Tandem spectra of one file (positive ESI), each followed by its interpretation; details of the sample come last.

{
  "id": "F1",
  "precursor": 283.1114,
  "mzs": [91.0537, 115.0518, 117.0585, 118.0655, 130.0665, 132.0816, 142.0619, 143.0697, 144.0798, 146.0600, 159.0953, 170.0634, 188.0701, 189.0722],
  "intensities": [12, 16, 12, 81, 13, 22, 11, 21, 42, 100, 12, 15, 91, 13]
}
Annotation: Low-mass fragments fit 132.0816 C9H10N+, 118.0655 C8H8N+. Candidate ion formulas, none certain: C16H15N2O3+ (score 0.10, explains 70%). RT 1.4 min.

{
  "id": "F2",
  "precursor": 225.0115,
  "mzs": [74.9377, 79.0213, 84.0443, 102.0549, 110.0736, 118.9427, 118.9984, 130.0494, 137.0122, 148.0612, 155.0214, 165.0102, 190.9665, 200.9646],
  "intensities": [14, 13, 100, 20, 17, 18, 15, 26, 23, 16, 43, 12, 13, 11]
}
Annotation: Tentative composition C7H10KN2O2S+. This spectrum alone may not be enough to confirm it. (p = 0.67). RT 0.7 min.
Assigned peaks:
79.0213 C2H7OS+ (C5H3KN2O lost)
84.0443 C4H6NO+ (C3H4KNOS lost)
102.0549 C4H8NO2+ (C3H2KNS lost)
137.0122 C4H6KN2O+ (C3H4OS lost)
155.0214 C4H8KN2O2+ (C3H2S lost)
190.9665 C6H4KN2OS+ (CH6O lost)

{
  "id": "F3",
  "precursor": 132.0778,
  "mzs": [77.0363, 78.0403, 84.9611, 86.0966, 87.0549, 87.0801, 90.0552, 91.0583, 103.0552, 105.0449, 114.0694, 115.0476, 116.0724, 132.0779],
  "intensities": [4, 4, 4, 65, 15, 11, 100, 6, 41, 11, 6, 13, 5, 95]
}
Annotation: Likely Creatine, CN(CC(=O)O)C(=N)N (C4H9N3O2, [M+H]+). RT 0.9 min.

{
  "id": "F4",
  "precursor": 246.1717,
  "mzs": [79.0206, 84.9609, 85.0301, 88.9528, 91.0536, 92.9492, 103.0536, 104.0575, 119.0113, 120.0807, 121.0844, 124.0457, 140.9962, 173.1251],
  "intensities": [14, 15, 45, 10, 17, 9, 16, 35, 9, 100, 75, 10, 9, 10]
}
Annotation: Tentative composition C12H24NO4+. RT 1.1 min.

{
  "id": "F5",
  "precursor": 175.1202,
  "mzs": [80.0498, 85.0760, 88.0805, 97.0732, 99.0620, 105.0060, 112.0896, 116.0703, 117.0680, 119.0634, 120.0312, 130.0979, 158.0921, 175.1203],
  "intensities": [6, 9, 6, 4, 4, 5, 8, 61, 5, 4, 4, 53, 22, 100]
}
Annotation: Tentatively Arginine, NC(N)=NCCCC(N)C(=O)O or a related isomer (C6H14N4O2, [M+H]+). This scan alone may not settle the call. (p = 0.56). RT 0.3 min.
Assigned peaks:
80.0498 C5H6N+ (CH9N3O2 lost)
85.0760 C4H9N2+ (C2H6N2O2 lost)
116.0703 C5H10NO2+ (CH5N3 lost)
130.0979 C5H12N3O+ (CH3NO lost)
158.0921 C6H12N3O2+ (NH3 lost)
175.1203 C6H15N4O2+ (precursor)
Possible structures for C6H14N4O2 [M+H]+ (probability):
Arginine, NC(N)=NCCCC(N)C(=O)O: 0.45
2-amino-4-[carbamimidoyl(methyl)amino]butanoic acid, CN(CCC(N)C(=O)O)C(=N)N: 0.03
not listed: 0.52

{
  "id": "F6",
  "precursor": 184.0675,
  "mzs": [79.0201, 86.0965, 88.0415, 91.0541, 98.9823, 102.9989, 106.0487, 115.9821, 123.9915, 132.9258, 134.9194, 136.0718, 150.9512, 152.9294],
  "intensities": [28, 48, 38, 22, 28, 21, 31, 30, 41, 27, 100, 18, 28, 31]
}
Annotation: Low-mass fragments fit 106.0487 C3H8NO3+. RT 0.7 min.

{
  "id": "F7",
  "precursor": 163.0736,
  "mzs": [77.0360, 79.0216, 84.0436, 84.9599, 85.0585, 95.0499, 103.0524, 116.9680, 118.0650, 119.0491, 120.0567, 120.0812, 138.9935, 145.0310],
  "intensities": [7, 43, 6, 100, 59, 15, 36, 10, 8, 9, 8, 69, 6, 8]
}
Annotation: Precursor loses C2H4O2 to 103.0524. Low-mass fragments fit 118.0650 C8H8N+, 95.0499 C6H7O+. RT 1.0 min.

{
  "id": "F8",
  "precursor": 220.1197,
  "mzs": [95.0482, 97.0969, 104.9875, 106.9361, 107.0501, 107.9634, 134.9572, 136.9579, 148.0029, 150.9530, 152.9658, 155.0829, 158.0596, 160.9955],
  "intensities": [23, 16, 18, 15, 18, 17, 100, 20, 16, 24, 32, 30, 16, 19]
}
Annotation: Tentative composition C9H18NO5+. This scan alone may not settle the call. Some main peaks are unassigned, so the spectrum may be mixed. RT 1.2 min.

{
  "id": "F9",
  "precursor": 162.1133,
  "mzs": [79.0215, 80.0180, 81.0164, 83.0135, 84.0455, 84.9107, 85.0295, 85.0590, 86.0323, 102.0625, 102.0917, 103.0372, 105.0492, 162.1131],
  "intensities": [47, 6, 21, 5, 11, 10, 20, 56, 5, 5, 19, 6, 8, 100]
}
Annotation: Composition C7H16NO3+; not identified further. RT 0.5 min.

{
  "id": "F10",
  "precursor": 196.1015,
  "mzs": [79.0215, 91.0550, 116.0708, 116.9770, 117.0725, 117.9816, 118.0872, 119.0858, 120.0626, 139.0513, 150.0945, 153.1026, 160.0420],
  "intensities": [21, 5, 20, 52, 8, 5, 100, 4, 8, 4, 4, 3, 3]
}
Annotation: Tentative composition C7H18NO3S+. This scan alone may not settle the call. (p = 0.69). RT 0.4 min.
Assigned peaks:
79.0215 C2H7OS+ (C5H11NO2 lost)
91.0550 C7H7+ (H11NO3S lost)
116.0708 C5H10NO2+ (C2H8OS lost)
118.0872 C5H12NO2+ (C2H6OS lost)

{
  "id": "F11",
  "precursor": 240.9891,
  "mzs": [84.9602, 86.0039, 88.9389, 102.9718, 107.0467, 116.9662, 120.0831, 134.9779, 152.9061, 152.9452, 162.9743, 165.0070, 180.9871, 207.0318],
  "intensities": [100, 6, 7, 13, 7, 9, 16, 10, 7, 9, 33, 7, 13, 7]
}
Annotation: Reads as inorganic or metal-containing ion. This scan alone may not settle the call. (p = 0.78). RT 1.4 min.

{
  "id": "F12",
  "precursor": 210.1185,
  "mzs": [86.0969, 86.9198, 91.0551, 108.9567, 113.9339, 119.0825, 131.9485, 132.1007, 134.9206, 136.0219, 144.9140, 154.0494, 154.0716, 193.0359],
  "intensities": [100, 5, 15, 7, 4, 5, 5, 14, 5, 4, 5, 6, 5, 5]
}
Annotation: Unknown. RT 1.1 min.

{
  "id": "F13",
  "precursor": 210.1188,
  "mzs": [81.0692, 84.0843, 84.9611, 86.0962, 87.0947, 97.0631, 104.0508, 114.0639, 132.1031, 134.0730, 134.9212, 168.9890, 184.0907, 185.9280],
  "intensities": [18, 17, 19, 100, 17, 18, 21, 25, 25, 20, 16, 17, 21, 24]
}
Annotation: Low-mass fragments fit 132.1031 C6H14NO2+. RT 1.4 min.

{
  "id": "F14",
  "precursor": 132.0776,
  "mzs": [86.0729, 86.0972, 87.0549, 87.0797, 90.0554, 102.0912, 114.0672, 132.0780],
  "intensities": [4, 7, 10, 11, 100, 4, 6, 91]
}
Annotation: Likely Creatine, CN(CC(=O)O)C(=N)N (C4H9N3O2, [M+H]+). Likely class: Carboxylic acids and derivatives. (p = 0.86). RT 0.3 min.
Assigned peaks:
87.0549 C3H7N2O+ (CH3NO lost)
90.0554 C3H8NO2+ (CH2N2 lost)
114.0672 C4H8N3O+ (H2O lost)
132.0780 C4H10N3O2+ (precursor)
Possible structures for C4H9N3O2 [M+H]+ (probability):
Creatine, CN(CC(=O)O)C(=N)N: 0.86
not listed: 0.14

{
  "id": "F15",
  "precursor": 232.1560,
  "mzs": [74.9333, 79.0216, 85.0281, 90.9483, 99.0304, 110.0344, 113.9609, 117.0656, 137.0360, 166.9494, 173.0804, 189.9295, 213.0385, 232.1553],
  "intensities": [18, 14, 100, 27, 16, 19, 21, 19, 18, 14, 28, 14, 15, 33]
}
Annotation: Composition C11H22NO4+; not identified further. Some main peaks are unassigned, so the spectrum may be mixed. RT 1.0 min.

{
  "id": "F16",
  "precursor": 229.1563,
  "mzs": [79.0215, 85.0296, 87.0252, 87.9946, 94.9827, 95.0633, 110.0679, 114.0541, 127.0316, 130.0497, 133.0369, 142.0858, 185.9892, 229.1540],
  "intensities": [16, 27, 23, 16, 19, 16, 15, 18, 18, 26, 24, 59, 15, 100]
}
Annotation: Tentative composition C11H21N2O3+. RT 0.8 min.

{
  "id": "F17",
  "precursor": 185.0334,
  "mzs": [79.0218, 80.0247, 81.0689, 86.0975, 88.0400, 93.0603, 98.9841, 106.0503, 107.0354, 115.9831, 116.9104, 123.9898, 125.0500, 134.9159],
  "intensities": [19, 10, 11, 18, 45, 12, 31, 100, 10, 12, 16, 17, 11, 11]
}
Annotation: [M+K]+ of C5H10N2O3; best candidate, uncertain: Glutamine, NC(=O)CCC(N)C(=O)O. This ion alone may not settle the call. (p = 0.67). RT 0.5 min.
Assigned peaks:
80.0247 C5H4O+•
88.0400 C3H6NO2+ (C2H4KNO lost)
98.9841 C2H4KO2+ (C3H6N2O lost)
106.0503 C3H8NO3+ (C2H2KN lost)

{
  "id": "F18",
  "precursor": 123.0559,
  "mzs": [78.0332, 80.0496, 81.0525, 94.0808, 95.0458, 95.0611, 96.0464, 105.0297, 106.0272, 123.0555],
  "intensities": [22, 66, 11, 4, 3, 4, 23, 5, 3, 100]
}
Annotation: Likely Nicotinamide, NC(=O)c1cccnc1 (C6H6N2O, [M+H]+). This scan alone may not settle the call. (p = 0.78). RT 0.4 min.
Assigned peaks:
78.0332 C5H4N+ (CH3NO lost)
80.0496 C5H6N+ (HNCO lost)
95.0611 C5H7N2+ (CO lost)
123.0555 C6H7N2O+ (precursor)
Possible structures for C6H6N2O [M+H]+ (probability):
Nicotinamide, NC(=O)c1cccnc1: 0.78
not listed: 0.22

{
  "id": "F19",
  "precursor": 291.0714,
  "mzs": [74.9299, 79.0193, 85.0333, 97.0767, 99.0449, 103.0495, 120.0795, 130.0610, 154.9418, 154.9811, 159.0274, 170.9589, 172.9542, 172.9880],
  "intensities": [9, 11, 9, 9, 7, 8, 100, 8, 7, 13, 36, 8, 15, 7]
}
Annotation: Composition C10H12N4NaO5+; not identified further. This scan alone may not settle the call. RT 0.6 min.

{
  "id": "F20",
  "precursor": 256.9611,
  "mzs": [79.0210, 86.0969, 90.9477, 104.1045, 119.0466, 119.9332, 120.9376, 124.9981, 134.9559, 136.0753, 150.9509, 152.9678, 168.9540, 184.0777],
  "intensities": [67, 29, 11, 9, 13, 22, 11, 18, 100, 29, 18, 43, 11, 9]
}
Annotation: Reads as inorganic or metal-containing ion. This scan alone may not settle the call. (p = 0.78). RT 0.8 min.

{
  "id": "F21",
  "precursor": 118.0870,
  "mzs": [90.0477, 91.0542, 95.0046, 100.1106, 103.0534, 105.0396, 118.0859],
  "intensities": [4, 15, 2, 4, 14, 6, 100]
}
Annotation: Composition C5H12NO2+; not identified further. RT 0.5 min.

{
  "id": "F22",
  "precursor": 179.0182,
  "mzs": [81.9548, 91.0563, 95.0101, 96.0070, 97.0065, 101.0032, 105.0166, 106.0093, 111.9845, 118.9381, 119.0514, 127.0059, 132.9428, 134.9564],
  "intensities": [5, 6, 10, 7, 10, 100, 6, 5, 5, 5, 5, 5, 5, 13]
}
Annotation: Tentative composition C4H12NaO2S2+. This spectrum alone may not be enough to confirm it. (p = 0.66). RT 0.9 min.
Assigned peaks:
101.0032 C2H6NaOS+ (C2H6OS lost)

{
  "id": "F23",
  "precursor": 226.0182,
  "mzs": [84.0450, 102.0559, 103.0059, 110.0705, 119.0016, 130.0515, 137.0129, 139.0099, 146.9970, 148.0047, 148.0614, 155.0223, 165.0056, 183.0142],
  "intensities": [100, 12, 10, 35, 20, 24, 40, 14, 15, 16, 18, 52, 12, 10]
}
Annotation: Low-mass fragments fit 84.0450 C4H6NO+. Commonly read as 84.0450 (glutamate or glutamine fragment), though other structures fit. RT 0.4 min.

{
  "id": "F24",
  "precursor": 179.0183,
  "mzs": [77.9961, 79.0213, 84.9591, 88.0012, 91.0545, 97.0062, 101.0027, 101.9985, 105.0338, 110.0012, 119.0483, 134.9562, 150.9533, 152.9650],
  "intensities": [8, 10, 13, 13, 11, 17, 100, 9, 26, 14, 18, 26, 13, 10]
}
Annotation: Tentative composition C4H12NaO2S2+. This spectrum alone may not be enough to confirm it. Some main peaks are unassigned, so the spectrum may be mixed. RT 1.5 min.

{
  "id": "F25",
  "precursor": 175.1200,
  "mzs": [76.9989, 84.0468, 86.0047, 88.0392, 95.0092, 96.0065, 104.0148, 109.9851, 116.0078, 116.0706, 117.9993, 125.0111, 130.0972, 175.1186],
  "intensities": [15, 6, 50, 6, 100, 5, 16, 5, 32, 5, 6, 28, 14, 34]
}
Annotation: Composition C6H15N4O2+; not identified further. Some main peaks are unassigned, so the spectrum may be mixed. RT 0.8 min.

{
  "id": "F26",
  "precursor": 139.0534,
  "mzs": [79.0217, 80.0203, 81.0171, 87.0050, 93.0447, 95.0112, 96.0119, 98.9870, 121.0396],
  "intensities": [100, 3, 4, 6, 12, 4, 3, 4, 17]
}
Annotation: Tentative composition C3H11N2O2S+. This scan alone may not settle the call. (p = 0.56). RT 1.1 min.
Assigned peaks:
79.0217 C2H7OS+ (CH4N2O lost)

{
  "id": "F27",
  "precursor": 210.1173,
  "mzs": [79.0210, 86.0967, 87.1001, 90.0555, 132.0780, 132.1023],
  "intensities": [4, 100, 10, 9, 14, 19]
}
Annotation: Candidate ion formulas, none certain: C8H20NO3S+ (score 0.79, explains 77%). Assuming C8H20NO3S+: fragment formulas: 132.1023 C6H14NO2+, 90.0555 C3H8NO2+, 86.0967 C5H12N+, 79.0210 C2H7OS+. RT 0.4 min.

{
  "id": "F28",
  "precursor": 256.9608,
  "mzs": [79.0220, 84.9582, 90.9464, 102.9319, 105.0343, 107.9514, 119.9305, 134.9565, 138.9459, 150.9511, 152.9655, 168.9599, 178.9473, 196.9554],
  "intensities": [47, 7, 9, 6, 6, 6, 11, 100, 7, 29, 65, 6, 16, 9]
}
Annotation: Reads as inorganic or metal-containing ion. (p = 0.80). RT 1.4 min.

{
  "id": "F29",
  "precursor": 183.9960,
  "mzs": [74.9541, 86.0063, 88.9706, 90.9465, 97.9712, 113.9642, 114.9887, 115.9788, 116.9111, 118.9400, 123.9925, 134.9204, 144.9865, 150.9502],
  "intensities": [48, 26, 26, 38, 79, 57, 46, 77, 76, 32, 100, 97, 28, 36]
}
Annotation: Reads as inorganic or metal-containing ion. This scan alone may not settle the call. (p = 0.76). RT 1.1 min.

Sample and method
Source: Mus musculus
MS platform: maXis
Sample metadata: material: footpad tissue
Project: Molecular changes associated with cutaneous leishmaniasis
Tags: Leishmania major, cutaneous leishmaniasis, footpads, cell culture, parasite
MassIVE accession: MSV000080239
